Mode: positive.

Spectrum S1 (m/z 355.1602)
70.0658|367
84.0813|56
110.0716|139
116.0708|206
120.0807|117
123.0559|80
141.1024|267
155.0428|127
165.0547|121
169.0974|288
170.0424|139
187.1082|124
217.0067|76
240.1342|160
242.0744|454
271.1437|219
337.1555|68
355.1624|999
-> Small ions: 169.0974 C8H13N2O2+, 141.1024 C7H13N2O+, 123.0559 C6H7N2O+, 120.0807 C8H10N+, 116.0708 C5H10NO2+, 110.0716 C5H8N3+, 84.0813 C5H10N+. Often a marker: 120.0807 (phenylalanine immonium), 110.0716 (histidine immonium); isomers are possible. Formula: undetermined. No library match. RT = 223 s

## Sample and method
Species: Streptomyces clavuligerus
Acquired on: Q Exactive
Genotype: wild type
Medium: SY
Extract: PBS
Project: Comparative genomics metabolomics analysis of Streptomyces species
Keywords: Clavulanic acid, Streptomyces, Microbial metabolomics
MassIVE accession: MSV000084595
